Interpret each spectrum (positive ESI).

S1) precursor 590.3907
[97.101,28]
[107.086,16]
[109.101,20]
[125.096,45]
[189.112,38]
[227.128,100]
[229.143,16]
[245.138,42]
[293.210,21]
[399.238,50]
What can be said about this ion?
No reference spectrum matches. Tentative formulas, best first: C30H56NO10+ (100% of fragment height). Small ions: 109.101 C8H13+, 107.086 C8H11+, 97.101 C7H13+. RT 5.5 min.

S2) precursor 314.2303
[67.055,50] (C5H7+)
[69.070,60] (C5H9+)
[81.070,91] (C6H9+)
[93.070,60] (C7H9+)
[95.085,100] (C7H11+)
[109.101,69] (C8H13+)
[125.060,60] (C7H9O2+ loss of C10H23NO2)
[149.060,55] (C9H9O2+ loss of C8H23NO2)
[198.149,51] (C11H20NO2+ loss of C6H12O2)
[279.195,85] (C17H27O3+ loss of H2O + NH3)
Which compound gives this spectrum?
Ion formula probably C17H32NO4+. (p = 0.60). RT 5.2 min.

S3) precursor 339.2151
[67.055,23] (C5H7+)
[81.070,30] (C6H9+)
[95.085,31] (C7H11+)
[99.044,33] (C5H7O2+)
[109.065,47] (C7H9O+)
[123.080,29] (C8H11O+)
[137.060,46] (C8H9O2+)
[138.050,34]
[303.158,31]
[339.214,100] (precursor)
Annotation?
Ion formula probably C19H31O5+. (p = 0.82). RT 5.2 min.

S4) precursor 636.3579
[83.086,15] (C6H11+)
[97.101,34] (C7H13+)
[123.081,21] (C8H11O+)
[125.096,45] (C8H13O+)
[151.076,24] (C9H11O2+)
[189.112,45] (C9H17O4+)
[227.128,100] (C12H19O4+)
[245.138,21] (C12H21O5+)
[413.216,25] (C21H33O8+)
[415.233,23] (C21H35O8+)
What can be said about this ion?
Ion formula probably C30H54NO13+. RT 5.1 min.

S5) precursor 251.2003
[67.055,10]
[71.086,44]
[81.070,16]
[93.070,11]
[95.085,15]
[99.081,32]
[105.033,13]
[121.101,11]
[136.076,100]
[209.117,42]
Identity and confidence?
C16H27O2+; most likely C16H26O2 as [M+H]+. No structure assigned. Some main peaks are unassigned, so the spectrum may be mixed. RT 5.2 min.

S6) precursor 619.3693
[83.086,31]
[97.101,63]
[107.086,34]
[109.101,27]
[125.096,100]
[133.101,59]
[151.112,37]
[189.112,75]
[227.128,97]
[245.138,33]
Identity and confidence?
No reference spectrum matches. Tentative formulas, best first: C31H55O12+ (100% of fragment height). The first would be C31H54O12 as [M+H]+. If C31H55O12+: peaks explained: 245.138 C12H21O5+, 227.128 C12H19O4+, 189.112 C9H17O4+, 151.112 C10H15O+, 133.101 C10H13+, 125.096 C8H13O+, 109.101 C8H13+, 107.086 C8H11+, 97.101 C7H13+, 83.086 C6H11+. RT 5.3 min.

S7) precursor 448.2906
[97.101,30] (C7H13+)
[123.117,40] (C9H15+)
[125.096,53] (C8H13O+)
[133.065,67] (C9H9O+)
[187.133,43] (C10H19O3+)
[189.112,55] (C9H17O4+)
[227.128,87] (C12H19O4+)
[243.159,60] (C13H23O4+)
[245.138,100] (C12H21O5+)
[413.254,54] (C22H37O7+ loss of H2O + NH3)
What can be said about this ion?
Ion formula probably C22H42NO8+. RT 5.0 min.

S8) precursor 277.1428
[81.070,100] (C6H9+ loss of C10H12O4)
[93.070,86] (C7H9+ loss of C9H12O4)
[95.086,87] (C7H11+ loss of C9H10O4)
[107.085,83] (C8H11+ loss of C8H10O4)
[121.101,99] (C9H13+ loss of C7H8O4)
[135.117,98] (C10H15+ loss of C6H6O4)
[149.133,63] (C11H17+ loss of C5H4O4)
[177.164,72] (C13H21+ loss of C3O4)
[213.128,68] (C15H17O+ loss of CH2O2 + H2O)
[277.143,80] (precursor)
What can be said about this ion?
Ion formula probably C16H21O4+. (p = 0.84). RT 4.9 min.

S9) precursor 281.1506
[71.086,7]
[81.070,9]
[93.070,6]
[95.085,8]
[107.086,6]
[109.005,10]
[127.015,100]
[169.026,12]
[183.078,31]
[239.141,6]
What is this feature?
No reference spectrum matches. Tentative formulas, best first: C12H26O5P+ (96% of fragment height). Small ions: 107.086 C8H11+, 95.085 C7H11+, 93.070 C7H9+, 81.070 C6H9+, 71.086 C5H11+. RT 4.9 min.

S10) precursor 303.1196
[81.070,17] (C6H9+)
[91.054,28] (C7H7+)
[95.086,22] (C7H11+)
[109.101,17] (C8H13+ loss of C7H7NaO5)
[125.096,17] (C8H13O+ loss of C7H7NaO4)
[149.060,100] (C9H9O2+ loss of C6H11NaO3)
[150.063,19]
[163.075,52] (C10H11O2+ loss of C5H9NaO3)
[267.195,24]
[303.120,96] (precursor)
Annotation?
Ion formula probably C15H20NaO5+. (p = 0.74). RT 5.3 min.

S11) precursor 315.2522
[67.055,46] (C5H7+)
[69.070,44] (C5H9+)
[71.086,40] (C5H11+)
[81.070,87] (C6H9+)
[83.086,55] (C6H11+)
[93.070,47] (C7H9+)
[95.086,100] (C7H11+)
[107.086,40] (C8H11+)
[109.101,44] (C8H13+)
[279.231,43] (C18H31O2+ loss of 2 H2O)
Annotation?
[M+H]+ of C18H34O4; a weak lead is Octadecanedioic acid, O=C(O)CCCCCCCCCCCCCCCCC(=O)O or something close to it. (p = 0.56). RT 5.1 min.
Chance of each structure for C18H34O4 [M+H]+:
  Octadecanedioic acid, O=C(O)CCCCCCCCCCCCCCCCC(=O)O (0.56)
  something else (0.44)

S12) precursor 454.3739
[57.070,17] (C4H9+)
[69.070,44] (C5H9+)
[83.086,29] (C6H11+)
[89.060,100] (C4H9O2+)
[97.101,25] (C7H13+)
[111.117,32] (C8H15+)
[133.086,73] (C6H13O3+)
[239.149,56] (C10H23O6+)
[413.266,31]
[419.335,20] (C23H47O6+ loss of H2O + NH3)
Identity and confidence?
C23H52NO7+; most likely C23H48O7 as [M+NH4]+. No structure assigned. (p = 0.82). RT 5.2 min.

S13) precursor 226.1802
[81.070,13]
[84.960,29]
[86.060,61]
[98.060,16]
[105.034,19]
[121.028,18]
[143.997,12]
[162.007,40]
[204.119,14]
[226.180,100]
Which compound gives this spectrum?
Ion formula probably C13H24NO2+. RT 5.0 min.

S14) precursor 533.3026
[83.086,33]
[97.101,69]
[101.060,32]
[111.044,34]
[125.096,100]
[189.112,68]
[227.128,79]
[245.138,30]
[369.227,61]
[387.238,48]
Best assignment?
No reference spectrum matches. Tentative formulas, best first: C29H45N2O5S+ (100% of fragment height). Small ions: 97.101 C7H13+, 83.086 C6H11+. RT 4.9 min.

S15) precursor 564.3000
[83.086,15] (C6H11+)
[97.101,50] (C7H13+)
[107.086,15] (C8H11+)
[125.096,62] (C8H13O+)
[189.112,65] (C9H17O4+)
[227.128,100] (C12H19O4+)
[245.138,27] (C12H21O5+)
[359.170,37] (C17H27O8+)
[397.223,28] (C21H33O7+ loss of C5H13NO5)
[415.233,90] (C21H35O8+ loss of C5H11NO4)
What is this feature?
Ion formula probably C26H46NO12+. Another ion of the same compound would help confirm this. (p = 0.54). RT 4.9 min.

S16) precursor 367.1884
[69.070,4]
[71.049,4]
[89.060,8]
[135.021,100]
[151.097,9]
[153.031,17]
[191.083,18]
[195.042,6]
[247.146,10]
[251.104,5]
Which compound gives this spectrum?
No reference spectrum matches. Tentative formulas, best first: C16H32O7P+ (97% of fragment height). Small ions: 89.060 C4H9O2+. RT 5.2 min.

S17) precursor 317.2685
[69.070,88] (C5H9+)
[81.070,67] (C6H9+)
[83.086,95] (C6H11+)
[95.086,69] (C7H11+)
[97.101,100] (C7H13+)
[109.101,42] (C8H13+)
[111.117,39] (C8H15+)
[121.101,35] (C9H13+ loss of C9H24O4)
[245.226,41] (C18H29+ loss of H8O4)
[263.236,35] (C18H31O+ loss of 3 H2O)
Which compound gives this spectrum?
Likely 9,10-Dihydroxystearic acid, CCCCCCCCC(O)C(O)CCCCCCCC(=O)O or a close isomer (C18H36O4, [M+H]+). Likely class: Fatty Acyls. (p = 0.83). RT 5.3 min.

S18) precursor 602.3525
[97.101,39] (C7H13+)
[99.044,24] (C5H7O2+)
[107.085,40] (C8H11+)
[125.096,62] (C8H13O+)
[135.081,22] (C9H11O+)
[153.091,36] (C9H13O2+)
[170.117,100] (C9H16NO2+)
[189.113,36] (C9H17O4+)
[227.128,68] (C12H19O4+)
[414.249,31] (C21H36NO7+ loss of C9H16O4)
Annotation?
Ion formula probably C30H52NO11+. Another ion of the same compound would help confirm this. (p = 0.90). RT 5.3 min.

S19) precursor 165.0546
[83.060,4]
[100.024,6]
[105.034,7] (C7H5O+ loss of C2H4O2)
[106.037,14]
[119.085,4]
[121.028,73] (C7H5O2+ loss of C2H4O)
[123.080,4]
[124.087,8]
[142.026,4]
[165.055,100] (precursor)
What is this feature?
Ion formula probably C9H9O3+. (p = 0.67). RT 5.0 min.

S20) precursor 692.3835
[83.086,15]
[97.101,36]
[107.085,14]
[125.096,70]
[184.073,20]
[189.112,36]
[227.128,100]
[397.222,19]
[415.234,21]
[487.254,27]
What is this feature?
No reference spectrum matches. Tentative formulas, best first: C33H58NO14+ (100% of fragment height). Small ions: 107.085 C8H11+, 97.101 C7H13+, 83.086 C6H11+. RT 5.4 min.

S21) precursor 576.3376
[59.050,66] (C3H7O+)
[81.070,50] (C6H9+)
[83.086,56] (C6H11+)
[123.080,100] (C8H11O+)
[125.096,80] (C8H13O+)
[175.097,57] (C8H15O4+)
[189.112,68] (C9H17O4+)
[213.112,53] (C11H17O4+)
[227.128,96] (C12H19O4+)
[355.212,53] (C19H31O6+)
Annotation?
Ion formula probably C28H50NO11+. (p = 0.56). RT 5.1 min.

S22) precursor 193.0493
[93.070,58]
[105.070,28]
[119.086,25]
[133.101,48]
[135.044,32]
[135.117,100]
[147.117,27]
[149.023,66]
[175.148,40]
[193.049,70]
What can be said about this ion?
The ion is C10H9O4+. RT 4.9 min.

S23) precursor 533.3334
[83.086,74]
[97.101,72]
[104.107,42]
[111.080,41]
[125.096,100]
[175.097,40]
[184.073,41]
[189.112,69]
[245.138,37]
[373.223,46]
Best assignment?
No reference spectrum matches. Tentative formulas, best first: C28H45N4O6+ (100% of fragment height). Small ions: 104.107 C5H14NO+, 97.101 C7H13+, 83.086 C6H11+. Possible markers: 104.107 (choline). RT 5.2 min.

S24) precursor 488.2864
[97.101,19] (C7H13+)
[107.086,9] (C8H11+)
[125.096,28] (C8H13O+)
[135.117,17] (C10H15+)
[163.112,30] (C11H15O+)
[189.112,32] (C9H17O4+)
[227.128,100] (C12H19O4+)
[245.138,62] (C12H21O5+)
[283.153,20] (C15H23O5+)
[453.248,27] (C24H37O8+ loss of H2O + NH3)
Identity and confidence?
Ion formula probably C24H42NO9+. Another ion of the same compound would help confirm this. (p = 0.59). RT 5.0 min.

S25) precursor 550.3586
[83.086,49] (C6H11+)
[97.101,56] (C7H13+)
[107.085,34] (C8H11+)
[111.080,46] (C7H11O+)
[125.096,100] (C8H13O+)
[189.112,59] (C9H17O4+)
[217.144,32] (C11H21O4+)
[245.137,34] (C12H21O5+)
[373.222,44] (C19H33O7+ loss of C8H19NO3)
[387.237,40] (C20H35O7+ loss of C7H17NO3)
Identity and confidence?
C27H52NO10+; most likely C27H48O10 as [M+NH4]+. No structure assigned. (p = 0.75). RT 5.2 min.

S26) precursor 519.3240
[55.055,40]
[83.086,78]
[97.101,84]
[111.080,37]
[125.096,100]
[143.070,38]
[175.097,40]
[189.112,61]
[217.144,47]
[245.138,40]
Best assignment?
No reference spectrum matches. Formula: undetermined. Small ions: 97.101 C7H13+, 83.086 C6H11+, 55.055 C4H7+. RT 5.0 min.

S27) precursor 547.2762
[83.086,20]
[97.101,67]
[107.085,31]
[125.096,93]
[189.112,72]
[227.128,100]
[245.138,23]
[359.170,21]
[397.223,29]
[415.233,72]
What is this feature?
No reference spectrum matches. Tentative formulas, best first: C26H43O12+ (100% of fragment height). Mass differences fit C5H8O4 to 415.233. Small ions: 107.085 C8H11+, 97.101 C7H13+, 83.086 C6H11+. RT 4.9 min.

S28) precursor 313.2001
[67.054,65] (C5H7+)
[81.070,89] (C6H9+)
[93.070,90] (C7H9+)
[95.086,100] (C7H11+)
[97.101,79] (C7H13+)
[107.085,70] (C8H11+)
[109.101,65] (C8H13+)
[121.101,73] (C9H13+ loss of C8H16O5)
[125.096,95] (C8H13O+ loss of C9H16O4)
[277.216,98]
Which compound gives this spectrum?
Ion formula probably C17H29O5+. This scan alone may not settle the call. (p = 0.86). RT 5.1 min.

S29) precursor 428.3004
[71.049,31] (C4H7O+)
[93.070,39] (C7H9+)
[99.044,54] (C5H7O2+)
[107.085,37] (C8H11+)
[125.096,33] (C8H13O+)
[183.138,35] (C11H19O2+)
[205.122,74] (C13H17O2+)
[223.133,100] (C13H19O3+)
[375.253,32] (C23H35O4+ loss of 2 H2O + NH3)
[393.265,42] (C23H37O5+ loss of H2O + NH3)
What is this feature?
C23H42NO6+; most likely C23H38O6 as [M+NH4]+. No structure assigned. (p = 0.84). RT 5.1 min.

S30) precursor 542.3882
[59.050,7] (C3H7O+)
[69.070,6] (C5H9+)
[83.086,6] (C6H11+)
[89.060,21] (C4H9O2+)
[97.101,5] (C7H13+)
[101.060,100] (C5H9O2+)
[111.117,4] (C8H15+)
[133.086,17] (C6H13O3+)
[177.112,6] (C8H17O4+)
[327.201,5] (C14H31O8+)
Annotation?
Ion formula probably C26H56NO10+. (p = 0.64). RT 5.3 min.

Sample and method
Species: Homo sapiens
Instrument: Q Exactive
Material: feces
Method: C18 RP-UHPLC Q Exactive positive
Dose: 1 mg feces
Project: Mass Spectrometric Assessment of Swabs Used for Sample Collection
Tags: Swab, metabolomics, GNPS, feces
MassIVE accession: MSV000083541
